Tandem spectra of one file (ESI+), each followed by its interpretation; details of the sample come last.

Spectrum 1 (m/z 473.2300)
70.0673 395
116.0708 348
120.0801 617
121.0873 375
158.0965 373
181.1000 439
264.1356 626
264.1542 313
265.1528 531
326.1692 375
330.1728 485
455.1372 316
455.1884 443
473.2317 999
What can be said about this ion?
Ion formula probably C24H31N4O6+. What was isolated is the M+2 isotope of that ion. RT = 12.2 min

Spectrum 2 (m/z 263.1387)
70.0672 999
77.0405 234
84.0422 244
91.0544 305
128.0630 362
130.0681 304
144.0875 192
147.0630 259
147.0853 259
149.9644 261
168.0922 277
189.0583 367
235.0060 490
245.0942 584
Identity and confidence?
Ion formula probably C14H19N2O3+. Some main peaks are unassigned, so the spectrum may be mixed. RT = 12.3 min

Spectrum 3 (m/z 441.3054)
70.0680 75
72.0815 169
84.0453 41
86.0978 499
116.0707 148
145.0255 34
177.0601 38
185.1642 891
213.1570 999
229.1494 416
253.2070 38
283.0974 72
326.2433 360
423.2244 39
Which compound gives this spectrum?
Ion formula probably C22H41N4O5+. A better scan would help confirm this. RT = 12.3 min

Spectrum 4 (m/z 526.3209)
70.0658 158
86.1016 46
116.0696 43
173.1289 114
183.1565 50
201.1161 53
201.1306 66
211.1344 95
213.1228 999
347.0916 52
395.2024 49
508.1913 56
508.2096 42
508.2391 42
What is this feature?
Ion formula probably C25H44N5O7+. A better scan would help confirm this. RT = 12.3 min.
Structure candidates for C25H43N5O7 [M+H]+, most likely first: CCC(C)C(NC(=O)C(CO)NC(=O)C(N)CC(C)C)C(=O)N1CCCC1C(=O)N1CCCC1C(=O)O 0.18; other 0.82
Fragment ions: 70.0658 C4H8N+; 173.1289 C8H17N2O2+; 211.1344 C12H19O3+; 213.1228 C10H17N2O3+

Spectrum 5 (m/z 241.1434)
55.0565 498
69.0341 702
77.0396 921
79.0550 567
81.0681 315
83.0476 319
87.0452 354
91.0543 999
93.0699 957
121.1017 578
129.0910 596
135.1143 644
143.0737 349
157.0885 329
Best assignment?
Ion formula probably C13H21O4+. RT = 12.3 min

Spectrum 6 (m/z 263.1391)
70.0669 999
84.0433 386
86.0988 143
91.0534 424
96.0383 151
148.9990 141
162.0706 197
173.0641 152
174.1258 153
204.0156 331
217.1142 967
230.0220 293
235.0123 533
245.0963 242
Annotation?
Ion formula probably C14H19N2O3+. A better scan would help confirm this. Some main peaks are unassigned, so the spectrum may be mixed. RT = 12.3 min

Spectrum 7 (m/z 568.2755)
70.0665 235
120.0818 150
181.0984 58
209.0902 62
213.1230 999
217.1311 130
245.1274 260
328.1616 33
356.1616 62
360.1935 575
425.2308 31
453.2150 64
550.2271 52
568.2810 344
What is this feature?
C29H38N5O7+; most likely C29H37N5O7 as [M+H]+. No structure assigned. A better scan would help confirm this. RT = 12.3 min.
Structure candidates for C29H37N5O7 [M+H]+, most likely first: O=C1CCC(C(=O)N2CCCC2C(=O)NC(Cc2ccccc2)C(=O)N2CCCC2C(=O)N2CCCC2C(=O)O)N1 (in silico) 0.14; other 0.86
Fragment ions: 120.0818 C8H10N+; 181.0984 C9H13N2O2+; 213.1230 C10H17N2O3+; 356.1616 C19H22N3O4+; 453.2150 C24H29N4O5+; 568.2810 C29H38N5O7+ (precursor)

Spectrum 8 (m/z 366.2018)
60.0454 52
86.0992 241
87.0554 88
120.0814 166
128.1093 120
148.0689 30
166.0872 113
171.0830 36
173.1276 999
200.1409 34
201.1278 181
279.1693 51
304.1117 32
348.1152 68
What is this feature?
[M+H]+ of C18H27N3O5; a weak lead is Ser-Leu-Phe, CC(C)CC(NC(=O)C(N)CO)C(=O)NC(Cc1ccccc1)C(=O)O or something close to it. Likely class: Polypeptides. RT = 12.3 min.
Structure candidates for C18H27N3O5 [M+H]+, most likely first: Ser-Leu-Phe, CC(C)CC(NC(=O)C(N)CO)C(=O)NC(Cc1ccccc1)C(=O)O 0.13; Ser-Ile-Phe, CCC(C)C(NC(=O)C(N)CO)C(=O)NC(Cc1ccccc1)C(=O)O 0.07; other 0.80
Fragment ions: 60.0454 C2H6NO+; 87.0554 C3H7N2O+; 120.0814 C8H10N+; 166.0872 C9H12NO2+; 173.1276 C8H17N2O2+; 201.1278 C14H17O+; 279.1693 C15H23N2O3+ loss of C3H5NO2

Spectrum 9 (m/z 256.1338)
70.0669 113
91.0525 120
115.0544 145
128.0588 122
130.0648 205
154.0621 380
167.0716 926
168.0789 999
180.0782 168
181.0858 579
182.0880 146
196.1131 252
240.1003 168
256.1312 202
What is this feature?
Ion formula C16H18NO2+; adduct and structure open. Some main peaks are unassigned, so the spectrum may be mixed. RT = 12.4 min

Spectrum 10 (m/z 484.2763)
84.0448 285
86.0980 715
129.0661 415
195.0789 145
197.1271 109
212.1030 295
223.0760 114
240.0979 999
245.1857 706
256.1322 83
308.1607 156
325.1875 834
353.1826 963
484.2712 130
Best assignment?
C22H38N5O7+; most likely C22H37N5O7 as [M+H]+. No structure assigned. RT = 12.4 min.
Fragment ions: 84.0448 C4H6NO+; 129.0661 C5H9N2O2+; 212.1030 C9H14N3O3+; 223.0760 C15H11O2+; 240.0979 C10H14N3O4+; 245.1857 C12H25N2O3+; 308.1607 C15H22N3O4+; 325.1875 C15H25N4O4+; 353.1826 C16H25N4O5+; 484.2712 C22H38N5O7+ (precursor)

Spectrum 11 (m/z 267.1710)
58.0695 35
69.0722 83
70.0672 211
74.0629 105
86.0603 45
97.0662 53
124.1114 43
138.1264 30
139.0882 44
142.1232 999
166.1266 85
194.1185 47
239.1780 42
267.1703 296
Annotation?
Ion formula probably C14H23N2O3+. A better scan would help confirm this. RT = 12.4 min.
Fragment ions: 86.0603 C4H8NO+; 124.1114 C8H14N+; 142.1232 C8H16NO+; 194.1185 C11H16NO2+ loss of C3H7NO; 267.1703 C14H23N2O3+ (precursor)

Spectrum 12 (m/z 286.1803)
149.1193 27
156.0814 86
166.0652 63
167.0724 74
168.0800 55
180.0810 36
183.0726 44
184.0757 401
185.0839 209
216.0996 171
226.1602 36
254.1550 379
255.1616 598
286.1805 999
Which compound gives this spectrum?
Losses from the precursor: CH4O to 254.1550. Ranked ion formulas (unconfirmed): C18H24NO2+ (69% of fragment height). The first would be C18H23NO2 as [M+H]+. Assuming C18H24NO2+: fragments: 254.1550 C17H20NO+, 226.1602 C16H20N+, 184.0757 C12H10NO+, 168.0800 C12H10N+, 156.0814 C11H10N+. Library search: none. RT = 12.4 min

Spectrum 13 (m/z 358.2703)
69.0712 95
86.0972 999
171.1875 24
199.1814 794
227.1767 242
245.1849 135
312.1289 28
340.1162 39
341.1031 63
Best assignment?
C18H36N3O4+; most likely C18H35N3O4 as [M+H]+. No structure assigned. RT = 12.4 min.
Structure candidates for C18H35N3O4 [M+H]+, most likely first: Leu-leu-leu, CC(C)CC(N)C(=O)NC(CC(C)C)C(=O)NC(CC(C)C)C(=O)O 0.15; Ile-Ile-Ile, CCC(C)C(N)C(=O)NC(C(=O)NC(C(=O)O)C(C)CC)C(C)CC 0.04; other 0.81
Fragment ions: 69.0712 C5H9+; 86.0972 C5H12N+; 199.1814 C11H23N2O+; 227.1767 C12H23N2O2+; 245.1849 C12H25N2O3+

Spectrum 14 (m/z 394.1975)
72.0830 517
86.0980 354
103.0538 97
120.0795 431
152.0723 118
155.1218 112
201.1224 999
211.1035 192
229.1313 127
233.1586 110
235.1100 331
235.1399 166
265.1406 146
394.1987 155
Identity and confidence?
[M+H]+ of C19H27N3O6; a weak lead is Asp-Ile-Phe, CCC(C)C(NC(=O)C(N)CC(=O)O)C(=O)NC(Cc1ccccc1)C(=O)O or something close to it. RT = 12.4 min.
Structure candidates for C19H27N3O6 [M+H]+, most likely first: Asp-Ile-Phe, CCC(C)C(NC(=O)C(N)CC(=O)O)C(=O)NC(Cc1ccccc1)C(=O)O 0.04; Ile-Asp-Phe, CCC(C)C(N)C(=O)NC(CC(=O)O)C(=O)NC(Cc1ccccc1)C(=O)O 0.04; Leu-Asp-Phe, CC(C)CC(N)C(=O)NC(CC(=O)O)C(=O)NC(Cc1ccccc1)C(=O)O 0.04; other 0.88
Fragment ions: 103.0538 C8H7+; 201.1224 C9H17N2O3+; 235.1100 C17H15O+; 265.1406 C10H21N2O6+; 394.1987 C19H28N3O6+ (precursor)

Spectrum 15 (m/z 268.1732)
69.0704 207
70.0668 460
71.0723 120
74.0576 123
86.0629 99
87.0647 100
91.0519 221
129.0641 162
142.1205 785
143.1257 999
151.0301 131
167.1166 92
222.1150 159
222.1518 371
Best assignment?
Low-mass fragments fit 69.0704 C5H9+. No formula scored well. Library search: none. RT = 12.4 min

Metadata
Source given for the study: vinegar
Acquired on: Agilent 5977B,  TripleTOF5600
Material: commercial vinegar
Study: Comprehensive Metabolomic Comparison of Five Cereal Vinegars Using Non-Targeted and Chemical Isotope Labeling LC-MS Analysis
Tags: GC-MS, LC-MS
MassIVE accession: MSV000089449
